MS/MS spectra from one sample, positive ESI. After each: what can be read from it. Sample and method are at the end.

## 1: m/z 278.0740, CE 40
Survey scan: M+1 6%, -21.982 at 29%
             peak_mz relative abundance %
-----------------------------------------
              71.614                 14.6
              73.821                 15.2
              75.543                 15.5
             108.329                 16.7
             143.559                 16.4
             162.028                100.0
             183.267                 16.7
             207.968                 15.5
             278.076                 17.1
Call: Ion formula C10H13N3NaO5+; adduct and structure open. This ion alone may not settle the call. Elutes at 379 s.

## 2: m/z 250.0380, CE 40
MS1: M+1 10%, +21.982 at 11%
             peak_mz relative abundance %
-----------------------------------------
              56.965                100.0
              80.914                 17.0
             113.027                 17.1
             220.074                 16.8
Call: Reads as inorganic or metal-containing ion. Elutes at 379 s.

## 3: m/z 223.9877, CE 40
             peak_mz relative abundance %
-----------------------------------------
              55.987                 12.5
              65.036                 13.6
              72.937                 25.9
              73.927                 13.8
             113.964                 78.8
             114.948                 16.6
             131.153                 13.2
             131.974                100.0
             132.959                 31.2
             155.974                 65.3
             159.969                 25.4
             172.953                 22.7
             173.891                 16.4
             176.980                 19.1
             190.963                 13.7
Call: Reads as inorganic or metal-containing ion. Elutes at 382 s.

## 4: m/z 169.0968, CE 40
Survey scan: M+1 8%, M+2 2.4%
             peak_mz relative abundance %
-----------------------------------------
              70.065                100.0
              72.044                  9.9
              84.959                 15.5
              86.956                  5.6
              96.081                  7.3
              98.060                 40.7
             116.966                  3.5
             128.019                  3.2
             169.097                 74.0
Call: Tentatively Cyclo(-Ala-Pro), CC1N=C(O)C2CCCN2C1=O (C8H12N2O2, [M+H]+). Likely class: Carboxylic acids and derivatives. Elutes at 382 s.
Peak formulas, by exact mass: m/z 169.097 C8H13N2O2+ precursor | m/z 98.060 C5H8NO+ (loss of C3H5NO) | m/z 96.081 C6H10N+ (loss of C2H3NO2) | m/z 72.044 C3H6NO+ (loss of C5H7NO) | m/z 70.065 C4H8N+ (loss of C4H5NO2)
Candidates for C8H12N2O2 [M+H]+, with the chance of each: Cyclo(-Ala-Pro), CC1N=C(O)C2CCCN2C1=O (0.69) | none of these (0.31)

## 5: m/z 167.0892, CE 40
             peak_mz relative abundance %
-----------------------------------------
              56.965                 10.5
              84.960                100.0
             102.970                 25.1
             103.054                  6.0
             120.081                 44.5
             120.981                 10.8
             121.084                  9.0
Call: Ion formula C9H12NO2+; adduct and structure open. What was isolated is the M+1 isotope of that ion. The spectrum may be mixed. Elutes at 383 s.

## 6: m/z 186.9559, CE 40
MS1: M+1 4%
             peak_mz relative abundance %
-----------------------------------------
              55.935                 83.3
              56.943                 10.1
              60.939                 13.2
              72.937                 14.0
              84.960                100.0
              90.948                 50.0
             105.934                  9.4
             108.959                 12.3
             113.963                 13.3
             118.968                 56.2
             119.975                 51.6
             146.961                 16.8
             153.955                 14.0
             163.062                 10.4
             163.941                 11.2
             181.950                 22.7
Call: Reads as inorganic or metal-containing ion. Elutes at 385 s.

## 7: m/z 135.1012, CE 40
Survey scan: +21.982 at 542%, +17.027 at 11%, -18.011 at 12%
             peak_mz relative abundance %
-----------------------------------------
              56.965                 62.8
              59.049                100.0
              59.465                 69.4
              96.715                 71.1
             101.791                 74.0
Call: C6H15O3+; most likely C6H14O3 as [M+H]+. No structure assigned. Much of the strong signal is not assigned to this ion. Elutes at 386 s.

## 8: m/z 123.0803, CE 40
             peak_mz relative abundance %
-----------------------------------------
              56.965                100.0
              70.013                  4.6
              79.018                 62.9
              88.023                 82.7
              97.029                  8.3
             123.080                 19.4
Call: Ion formula probably C8H11O+. This spectrum alone may not be enough to confirm it. Much of the strong signal is not assigned to this ion. The spectrum may be mixed. Elutes at 388 s.

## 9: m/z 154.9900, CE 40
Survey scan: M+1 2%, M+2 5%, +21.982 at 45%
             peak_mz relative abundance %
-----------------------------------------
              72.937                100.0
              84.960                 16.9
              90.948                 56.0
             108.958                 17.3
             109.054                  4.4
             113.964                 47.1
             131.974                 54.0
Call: Reads as inorganic or metal-containing ion. Elutes at 390 s.

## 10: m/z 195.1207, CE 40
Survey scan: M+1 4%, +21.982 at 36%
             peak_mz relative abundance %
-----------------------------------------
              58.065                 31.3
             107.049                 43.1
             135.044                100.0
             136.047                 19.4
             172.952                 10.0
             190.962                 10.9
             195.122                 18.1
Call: Tentatively (4-carboxyphenyl)methyl-trimethylazanium, C[N+](C)(C)Cc1ccc(C(=O)O)cc1 (C11H16NO2, [M]+). What was isolated is the M+1 isotope of that ion. Elutes at 390 s.

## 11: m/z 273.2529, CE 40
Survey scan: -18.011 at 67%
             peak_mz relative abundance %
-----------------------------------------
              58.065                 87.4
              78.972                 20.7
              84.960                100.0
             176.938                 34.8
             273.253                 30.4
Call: Ion formula probably C15H33N2O2+. A better scan would help confirm this. Much of the strong signal is not assigned to this ion. Elutes at 391 s.

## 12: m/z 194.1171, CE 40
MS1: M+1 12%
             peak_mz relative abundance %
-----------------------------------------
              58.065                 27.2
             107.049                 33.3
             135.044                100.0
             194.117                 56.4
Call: Tentatively (4-carboxyphenyl)methyl-trimethylazanium, C[N+](C)(C)Cc1ccc(C(=O)O)cc1 (C11H16NO2, [M]+). Elutes at 391 s.
Peak formulas, by exact mass: m/z 194.117 C11H16NO2+ precursor | m/z 135.044 C8H7O2+ (loss of C3H9N) | m/z 107.049 C7H7O+ (loss of C4H9NO) | m/z 58.065 C3H8N+ (loss of C8H8O2)
Candidates for C11H16NO2 [M]+, with the chance of each: (4-carboxyphenyl)methyl-trimethylazanium, C[N+](C)(C)Cc1ccc(C(=O)O)cc1 (0.58) | (3-carboxyphenyl)methyl-trimethylazanium, C[N+](C)(C)Cc1cccc(C(=O)O)c1 (0.06) | none of these (0.36)

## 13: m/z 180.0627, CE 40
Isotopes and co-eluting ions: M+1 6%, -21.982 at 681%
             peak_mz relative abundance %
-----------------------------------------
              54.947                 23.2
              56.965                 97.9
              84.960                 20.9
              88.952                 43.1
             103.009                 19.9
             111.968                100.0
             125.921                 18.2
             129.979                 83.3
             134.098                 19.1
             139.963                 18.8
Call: Ion formula C7H11NNaO3+; adduct and structure open. This ion alone may not settle the call. Much of the strong signal is not assigned to this ion. Elutes at 394 s.

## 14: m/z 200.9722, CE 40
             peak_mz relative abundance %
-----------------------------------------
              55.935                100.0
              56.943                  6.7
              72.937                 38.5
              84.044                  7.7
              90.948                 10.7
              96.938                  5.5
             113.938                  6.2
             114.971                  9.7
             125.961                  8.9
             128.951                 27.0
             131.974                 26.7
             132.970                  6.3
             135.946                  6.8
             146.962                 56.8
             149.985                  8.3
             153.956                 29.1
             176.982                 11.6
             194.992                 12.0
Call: Reads as inorganic or metal-containing ion. The spectrum may be mixed. Elutes at 394 s.

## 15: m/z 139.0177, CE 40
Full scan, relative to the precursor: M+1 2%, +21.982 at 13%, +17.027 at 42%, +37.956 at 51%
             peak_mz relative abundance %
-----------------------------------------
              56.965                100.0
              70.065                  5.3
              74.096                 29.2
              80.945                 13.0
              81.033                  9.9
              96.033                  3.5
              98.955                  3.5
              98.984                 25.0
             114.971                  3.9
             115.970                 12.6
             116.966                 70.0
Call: Reads as calcium adduct ion (CaC4H7N2O+). Elutes at 396 s.

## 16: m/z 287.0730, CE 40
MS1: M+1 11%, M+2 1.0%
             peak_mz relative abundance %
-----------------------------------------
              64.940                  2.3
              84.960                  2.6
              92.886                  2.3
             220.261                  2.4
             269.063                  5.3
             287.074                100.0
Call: Ion formula probably C10H16NaO8+. Elutes at 398 s.

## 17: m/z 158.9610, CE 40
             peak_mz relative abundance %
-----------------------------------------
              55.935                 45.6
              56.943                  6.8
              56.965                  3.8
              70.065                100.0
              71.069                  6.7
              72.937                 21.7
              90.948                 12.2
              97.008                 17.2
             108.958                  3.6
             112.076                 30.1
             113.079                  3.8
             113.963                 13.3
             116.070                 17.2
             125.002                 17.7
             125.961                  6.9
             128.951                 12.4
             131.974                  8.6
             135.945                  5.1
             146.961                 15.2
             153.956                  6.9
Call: Reads as iron adduct ion (FeC3H5NO3+). Elutes at 398 s.

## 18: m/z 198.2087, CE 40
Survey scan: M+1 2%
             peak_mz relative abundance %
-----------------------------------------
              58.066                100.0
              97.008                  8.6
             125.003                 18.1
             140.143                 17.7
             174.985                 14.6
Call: Formula: undetermined. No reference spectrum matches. Elutes at 398 s.

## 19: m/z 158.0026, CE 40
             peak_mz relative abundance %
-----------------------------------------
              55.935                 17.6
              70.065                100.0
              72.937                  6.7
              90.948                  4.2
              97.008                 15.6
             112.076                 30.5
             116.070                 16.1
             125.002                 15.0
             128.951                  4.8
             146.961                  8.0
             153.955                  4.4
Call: Reads as inorganic or metal-containing ion. A better scan would help confirm this. The spectrum may be mixed. Elutes at 399 s.

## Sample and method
Source: Canis lupus familiaris
Instrument: Thermo Q Exactive Orbitrap
This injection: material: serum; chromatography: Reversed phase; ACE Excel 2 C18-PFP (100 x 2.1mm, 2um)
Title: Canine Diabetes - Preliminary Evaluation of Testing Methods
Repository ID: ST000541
